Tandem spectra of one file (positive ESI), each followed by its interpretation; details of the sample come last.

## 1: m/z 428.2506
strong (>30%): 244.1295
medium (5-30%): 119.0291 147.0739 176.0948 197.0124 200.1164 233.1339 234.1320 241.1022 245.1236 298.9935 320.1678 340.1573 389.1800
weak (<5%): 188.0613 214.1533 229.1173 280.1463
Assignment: Ion C19H34N5O6+, likely [M+H]+ of C19H33N5O6; structure open. A better scan would help confirm this. Confidence 0.75. Elutes at 84 s.
Possible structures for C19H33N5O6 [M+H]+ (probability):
CCC(C)C(NC(=O)C(C)N)C(=O)N1CCCC1C(=O)NC(CCC(N)=O)C(=O)O (in silico) 10%
CC(C)CC(NC(=O)C(C)N)C(=O)N1CCCC1C(=O)NC(CCC(N)=O)C(=O)O (in silico) 6%
something else 84%
Annotated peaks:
200.1164 C12H14N3+
214.1533 C10H20N3O2+
229.1173 C10H17N2O4+
244.1295 C10H18N3O4+
245.1236 C9H17N4O4+
280.1463 C17H18N3O+
340.1573 C14H22N5O5+

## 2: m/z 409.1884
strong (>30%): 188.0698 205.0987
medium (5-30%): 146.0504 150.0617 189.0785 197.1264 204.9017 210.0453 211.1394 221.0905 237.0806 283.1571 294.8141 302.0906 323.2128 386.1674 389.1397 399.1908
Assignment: Ion formula probably C22H25N4O4+. This ion alone may not settle the call. Confidence 0.59. Elutes at 82 s.
Annotated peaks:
188.0698 C11H10NO2+
221.0905 C11H13N2O3+
283.1571 C16H19N4O+

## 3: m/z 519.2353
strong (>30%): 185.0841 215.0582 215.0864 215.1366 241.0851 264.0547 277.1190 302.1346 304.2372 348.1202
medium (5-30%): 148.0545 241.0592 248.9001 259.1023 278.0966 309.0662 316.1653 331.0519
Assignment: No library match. Formula candidates: C23H39N2O9S+, score 0.09. Elutes at 90 s.

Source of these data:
Mass spectrometer: maXis
Run type: blank
Study: Staphylococcus healthy skin isolates
Accession: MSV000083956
